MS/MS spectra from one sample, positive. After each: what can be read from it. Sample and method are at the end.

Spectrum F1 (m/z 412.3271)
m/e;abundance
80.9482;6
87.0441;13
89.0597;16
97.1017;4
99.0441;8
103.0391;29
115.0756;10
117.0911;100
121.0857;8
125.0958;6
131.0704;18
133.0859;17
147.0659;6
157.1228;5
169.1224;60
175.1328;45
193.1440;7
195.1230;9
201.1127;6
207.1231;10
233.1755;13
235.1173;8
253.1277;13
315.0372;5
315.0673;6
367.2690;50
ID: Mass differences fit C2H7N to 367.2690. Low-mass fragments fit 169.1224 C10H17O2+, 157.1228 C9H17O2+, 147.0659 C6H11O4+, 133.0859 C6H13O3+, 131.0704 C6H11O3+, 125.0958 C8H13O+, 121.0857 C5H13O3+, 117.0911 C6H13O2+, 115.0756 C6H11O2+, 103.0391 C4H7O3+, 99.0441 C5H7O2+, 89.0597 C4H9O2+, 87.0441 C4H7O2+. No confident formula. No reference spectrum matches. Elutes at 369 s.

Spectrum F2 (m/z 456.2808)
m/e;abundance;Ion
80.9480;4;
87.0442;11;C4H7O2+
89.0600;26;C4H9O2+
91.8928;8;
99.0442;4;C5H7O2+
103.0391;44;C4H7O3+
131.0704;11;C6H11O3+
133.0860;15;C6H13O3+
161.9175;5;
169.1226;100;C10H17O2+
228.0763;5;
297.1549;15;C12H25O8+ loss of C8H17NO2
421.8611;4;
ID: C20H42NO10+; most likely C20H38O10 as [M+NH4]+. No structure assigned. Estimated probability 0.90. Elutes at 381 s.

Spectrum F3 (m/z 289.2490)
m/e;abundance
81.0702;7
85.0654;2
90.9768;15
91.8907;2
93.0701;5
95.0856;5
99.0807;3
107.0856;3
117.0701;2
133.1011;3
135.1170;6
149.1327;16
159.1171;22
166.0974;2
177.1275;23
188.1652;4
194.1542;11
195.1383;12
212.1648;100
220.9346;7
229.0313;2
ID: Low-mass fragments fit 81.0702 C6H9+. Ranked ion formulas (unconfirmed): C15H33N2O3+ 0.14. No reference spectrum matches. Elutes at 390 s.

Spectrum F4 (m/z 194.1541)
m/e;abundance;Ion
79.0545;22;C6H7+ loss of C6H13NO
81.0702;45;C6H9+ loss of C6H11NO
82.0654;8;C5H8N+ loss of C7H12O
83.0857;12;C6H11+ loss of C6H9NO
84.0810;10;C5H10N+ loss of C7H10O
91.0544;6;C7H7+ loss of C5H13NO
93.0701;58;C7H9+ loss of C5H11NO
95.0855;19;C7H11+ loss of C5H9NO
96.0808;21;C6H10N+ loss of C6H10O
98.0963;6;C6H12N+ loss of C6H8O
105.0701;8;C8H9+ loss of C4H11NO
107.0491;6;C7H7O+ loss of C5H13N
107.0854;33;C8H11+ loss of C4H9NO
109.1010;6;C8H13+ loss of C4H7NO
110.0965;21;C7H12N+ loss of C5H8O
117.0702;7;C9H9+ loss of C3H11NO
119.0859;6;C9H11+ loss of C3H9NO
121.1013;18;C9H13+ loss of C3H7NO
124.1118;18;C8H14N+ loss of C4H6O
130.0176;5;
131.0855;9;C10H11+ loss of C2H9NO
133.1012;7;C10H13+ loss of C2H7NO
135.0443;100;
135.1171;23;C10H15+ loss of C2H5NO
138.1282;5;C9H16N+ loss of C3H4O
149.0598;6;
149.1325;23;C11H17+ loss of CH3NO
152.1152;7;
159.1170;36;C12H15+ loss of H2O + NH3
166.1594;81;C11H20N+ loss of CO
176.1162;6;
177.1274;17;C12H17O+ loss of NH3
194.1531;23;precursor
ID: Composition C12H20NO+; not identified further. Estimated probability 1.00. Elutes at 388 s.

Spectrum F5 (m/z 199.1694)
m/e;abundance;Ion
79.0544;15;C6H7+ loss of C6H16O2
81.0701;68;C6H9+ loss of C6H14O2
82.0735;4;
83.0495;8;C5H7O+ loss of C7H16O
83.0857;85;C6H11+ loss of C6H12O2
84.0891;11;
85.0649;10;C5H9O+ loss of C7H14O
85.1013;7;C6H13+ loss of C6H10O2
93.0700;39;C7H9+ loss of C5H14O2
95.0856;47;C7H11+ loss of C5H12O2
97.0649;32;C6H9O+ loss of C6H14O
97.1013;68;C7H13+ loss of C5H10O2
98.0682;4;
98.1046;12;
99.0805;5;C6H11O+ loss of C6H12O
100.0758;6;
107.0857;67;C8H11+ loss of C4H12O2
108.0890;8;
109.1013;19;C8H13+ loss of C4H10O2
111.0806;26;C7H11O+ loss of C5H12O
111.1169;5;C8H15+ loss of C4H8O2
115.0752;6;C6H11O2+ loss of C6H12
121.1013;50;C9H13+ loss of C3H10O2
122.1046;7;
123.1170;14;C9H15+ loss of C3H8O2
125.0962;23;C8H13O+ loss of C4H10O
135.1170;18;C10H15+ loss of C2H8O2
139.1119;12;C9H15O+ loss of C3H8O
139.1480;4;C10H19+ loss of C2H4O2
141.1386;12;
163.1483;100;C12H19+ loss of 2 H2O
164.1518;34;
170.1780;20;
172.0761;5;
181.1590;31;C12H21O+ loss of H2O
182.1626;16;
ID: [M+H]+ of C12H22O2; best candidate, uncertain: 5-Dodecanolide, CCCCCCCC1CCCC(=O)O1. Class: Lactones. Estimated probability 0.69. Elutes at 395 s.
Candidates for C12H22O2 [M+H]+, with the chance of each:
  69% 5-Dodecanolide, CCCCCCCC1CCCC(=O)O1
  5% gamma-Dodecalactone, CCCCCCCCC1CCC(=O)O1
  5% 7-Hexyloxepan-2-one, CCCCCCC1CCCCC(=O)O1
  21% none of these

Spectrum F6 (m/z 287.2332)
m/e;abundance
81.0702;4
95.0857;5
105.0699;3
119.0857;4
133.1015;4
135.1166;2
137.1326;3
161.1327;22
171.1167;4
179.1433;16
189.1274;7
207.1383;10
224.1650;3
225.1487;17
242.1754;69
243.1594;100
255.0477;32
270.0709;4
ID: Composition C15H31N2O3+; not identified further. This scan alone may not settle the call. Much of the strong signal is not assigned to this ion. Elutes at 375 s.

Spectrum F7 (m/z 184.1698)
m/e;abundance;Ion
81.0702;7;C6H9+ loss of C5H13NO
83.0493;3;
83.0858;30;C6H11+ loss of C5H11NO
84.9599;5;
86.0603;8;C4H8NO+ loss of C7H14
93.0700;11;C7H9+ loss of C4H13NO
95.0856;8;C7H11+ loss of C4H11NO
96.0808;24;C6H10N+ loss of C5H12O
97.0648;13;C6H9O+ loss of C5H13N
97.1013;7;C7H13+ loss of C4H9NO
98.0966;21;C6H12N+ loss of C5H10O
100.0758;11;C5H10NO+ loss of C6H12
107.0855;10;C8H11+ loss of C3H11NO
109.1011;9;C8H13+ loss of C3H9NO
110.0604;3;
111.0805;13;C7H11O+ loss of C4H11N
112.0992;3;
113.1074;100;
113.9638;5;
114.0915;10;C6H12NO+ loss of C5H10
116.0707;18;
119.9609;3;
121.1013;11;C9H13+ loss of C2H9NO
123.1170;4;C9H15+ loss of C2H7NO
124.0759;3;
125.0958;3;
125.1328;4;
128.1072;7;C7H14NO+ loss of C4H8
139.1233;15;
141.1387;22;
142.1590;5;C9H20N+ loss of C2H2O
149.1327;50;C11H17+ loss of H2O + NH3
152.0708;5;
166.1236;3;
167.1431;31;C11H19O+ loss of NH3
184.1677;38;precursor
ID: Composition C11H22NO+; not identified further. Estimated probability 1.00. Elutes at 386 s.
Candidates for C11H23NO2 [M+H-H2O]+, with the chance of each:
  5% 3-hydroxyundecanamide, CCCCCCCCC(O)CC(N)=O
  95% none of these

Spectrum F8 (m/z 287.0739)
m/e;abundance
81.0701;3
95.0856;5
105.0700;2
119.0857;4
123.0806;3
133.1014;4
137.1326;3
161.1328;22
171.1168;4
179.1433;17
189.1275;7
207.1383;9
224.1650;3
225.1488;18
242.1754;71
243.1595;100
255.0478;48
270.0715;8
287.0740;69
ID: Mass differences fit CH4O to 255.0478. No confident formula. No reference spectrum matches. Elutes at 377 s.

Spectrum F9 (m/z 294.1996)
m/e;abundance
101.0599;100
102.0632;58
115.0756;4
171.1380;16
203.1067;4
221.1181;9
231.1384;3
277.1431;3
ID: No confident formula. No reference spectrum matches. Elutes at 366 s.

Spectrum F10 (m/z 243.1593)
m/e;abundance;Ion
81.0702;25;C6H9+ loss of C7H14O4
82.0734;8;
83.0858;11;C6H11+ loss of C7H12O4
91.0542;14;C7H7+ loss of C6H16O4
93.0699;8;C7H9+ loss of C6H14O4
95.0857;27;C7H11+ loss of C6H12O4
96.0891;14;
97.0650;11;C6H9O+ loss of C7H14O3
105.0700;15;C8H9+ loss of C5H14O4
109.0649;9;C7H9O+ loss of C6H14O3
119.0856;22;C9H11+ loss of C4H12O4
120.0891;12;
121.1013;17;C9H13+ loss of C4H10O4
123.0805;15;C8H11O+ loss of C5H12O3
124.0839;9;
133.1012;19;C10H13+ loss of C3H10O4
134.1045;11;
138.1360;12;
147.1169;68;C11H15+ loss of C2H8O4
148.1204;9;
157.1013;14;C12H13+ loss of CH10O4
161.1327;46;C12H17+ loss of CH6O4
162.1361;100;
165.1276;17;C11H17O+ loss of C2H6O3
172.1202;23;
175.1122;39;C12H15O+ loss of CH8O3
179.1435;24;C12H19O+ loss of CH2O2 + H2O
180.1466;59;
189.1275;13;C13H17O+ loss of 3 H2O
190.1310;37;
193.1225;57;C12H17O2+ loss of CH6O2
207.1374;12;C13H19O2+ loss of 2 H2O
208.1416;35;
225.1488;32;C13H21O3+ loss of H2O
226.1525;39;
243.1585;32;precursor
ID: Composition C13H23O4+; not identified further. Class: Fatty Acyls. Estimated probability 0.99. Elutes at 377 s.

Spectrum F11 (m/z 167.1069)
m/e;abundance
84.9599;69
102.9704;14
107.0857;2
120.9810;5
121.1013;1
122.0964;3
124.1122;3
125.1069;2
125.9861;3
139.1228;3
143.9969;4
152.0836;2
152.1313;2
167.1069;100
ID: Ion formula probably C10H15O2+. Elutes at 385 s.

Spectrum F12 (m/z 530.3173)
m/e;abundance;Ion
87.0443;9;C4H7O2+
89.0599;13;C4H9O2+
91.8915;3;
99.0443;7;C5H7O2+
103.0391;44;C4H7O3+
131.0705;3;
133.0859;8;C6H13O3+
147.0655;4;
155.1068;100;C9H15O2+
163.0978;2;
167.1069;3;
177.1123;2;
207.1238;2;
235.1178;2;
ID: C23H48NO12+; most likely C23H44O12 as [M+NH4]+. No structure assigned. Estimated probability 0.81. Elutes at 369 s.

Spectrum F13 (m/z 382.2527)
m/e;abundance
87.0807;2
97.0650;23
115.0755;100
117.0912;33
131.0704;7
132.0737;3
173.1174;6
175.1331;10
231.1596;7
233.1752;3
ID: Low-mass fragments fit 173.1174 C9H17O3+, 131.0704 C6H11O3+, 117.0912 C6H13O2+, 115.0755 C6H11O2+, 97.0650 C6H9O+. Ranked ion formulas (unconfirmed): C20H36N3O2S+ 0.40. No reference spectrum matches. Elutes at 378 s.

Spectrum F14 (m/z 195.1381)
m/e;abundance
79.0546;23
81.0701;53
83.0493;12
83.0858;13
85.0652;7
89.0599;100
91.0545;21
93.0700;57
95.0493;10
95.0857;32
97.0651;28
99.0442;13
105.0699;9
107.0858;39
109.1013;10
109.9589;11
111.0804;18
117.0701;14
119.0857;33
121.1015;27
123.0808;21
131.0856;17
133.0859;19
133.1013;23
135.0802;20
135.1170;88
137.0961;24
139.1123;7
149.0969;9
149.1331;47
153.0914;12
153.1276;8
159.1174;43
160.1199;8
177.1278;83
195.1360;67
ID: Mass differences fit H2O to 177.1278, 2 H2O to 159.1174, CH2O2 to 149.1331, C2H4O2 to 135.1170. Low-mass fragments fit 153.1276 C10H17O+, 153.0914 C9H13O2+, 149.1331 C11H17+, 139.1123 C9H15O+, 137.0961 C9H13O+, 135.1170 C10H15+, 135.0802 C9H11O+, 133.1013 C10H13+, 123.0808 C8H11O+, 121.1015 C9H13+, 119.0857 C9H11+, 111.0804 C7H11O+, 109.1013 C8H13+, 107.0858 C8H11+, 105.0699 C8H9+, 99.0442 C5H7O2+, 97.0651 C6H9O+, 95.0857 C7H11+, 95.0493 C6H7O+, 93.0700 C7H9+, 91.0545 C7H7+, 89.0599 C4H9O2+, 85.0652 C5H9O+, 83.0858 C6H11+, 83.0493 C5H7O+, 81.0701 C6H9+, 79.0546 C6H7+. No confident formula. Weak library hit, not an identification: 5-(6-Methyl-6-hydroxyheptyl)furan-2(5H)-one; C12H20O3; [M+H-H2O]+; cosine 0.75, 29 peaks. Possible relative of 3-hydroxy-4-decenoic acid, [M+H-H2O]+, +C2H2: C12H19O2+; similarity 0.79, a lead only. Elutes at 388 s.

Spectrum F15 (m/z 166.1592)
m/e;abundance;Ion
79.0545;4;C6H7+ loss of C5H13N
80.9480;4;
81.0656;1;
81.0700;8;C6H9+ loss of C5H11N
82.0654;2;C5H8N+ loss of C6H12
83.0856;3;C6H11+ loss of C5H9N
84.0808;2;C5H10N+ loss of C6H10
86.0966;2;C5H12N+ loss of C6H8
93.0699;8;C7H9+ loss of C4H11N
95.0855;5;C7H11+ loss of C4H9N
96.0807;6;C6H10N+ loss of C5H10
106.0654;1;
107.0855;8;C8H11+ loss of C3H9N
109.1013;2;C8H13+ loss of C3H7N
110.0966;3;C7H12N+ loss of C4H8
120.0809;6;
121.1012;5;C9H13+ loss of C2H7N
124.0872;16;
124.1121;4;C8H14N+ loss of C3H6
125.0714;2;
142.9668;3;
148.0754;2;
149.1326;9;C11H17+ loss of NH3
166.1592;100;precursor
ID: Composition C11H20N+; not identified further. Estimated probability 0.99. Elutes at 388 s.

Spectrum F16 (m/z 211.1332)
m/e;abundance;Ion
79.0546;9;C6H7+ loss of C6H12O3
80.9482;9;
81.0701;48;C6H9+ loss of C6H10O3
83.0493;5;C5H7O+ loss of C7H12O2
83.0857;3;
85.0648;4;
91.0544;21;C7H7+ loss of C5H12O3
93.0701;10;C7H9+ loss of C5H10O3
95.0491;5;C6H7O+ loss of C6H12O2
95.0857;10;C7H11+ loss of C5H8O3
97.0650;11;C6H9O+ loss of C6H10O2
99.0804;4;
105.0700;32;C8H9+ loss of C4H10O3
107.0857;13;C8H11+ loss of C4H8O3
109.0648;9;C7H9O+ loss of C5H10O2
109.1012;3;
111.0444;5;C6H7O2+ loss of C6H12O
113.0596;3;
119.0856;32;C9H11+ loss of C3H8O3
121.1013;22;C9H13+ loss of C3H6O3
123.0806;16;C8H11O+ loss of C4H8O2
123.1169;30;C9H15+ loss of C3H4O3
129.0700;6;C10H9+ loss of C2H10O3
131.0860;4;
133.1012;14;C10H13+ loss of C2H6O3
137.0960;4;
137.1325;4;
147.1170;100;C11H15+ loss of CH2O2 + H2O
149.0963;4;C10H13O+ loss of C2H6O2
151.1119;13;C10H15O+ loss of C2H4O2
153.0911;14;C9H13O2+ loss of C3H6O
157.1013;25;C12H13+ loss of 3 H2O
165.1276;30;C11H17O+ loss of CH2O2
175.1119;23;C12H15O+ loss of 2 H2O
193.1227;15;C12H17O2+ loss of H2O
211.1329;27;precursor
ID: A weak lead: FA 12:2;O2, C12H20O4, [M+H-H2O]+. Estimated probability 0.51. Elutes at 408 s.

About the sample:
Source given for the study: Ocean Environmental Samples
Mass spectrometer: Q Exactive
This injection: method: Q Exactive
Dataset: 220420 EcoHABMBARI0421 EnvMetabOrbi
Repository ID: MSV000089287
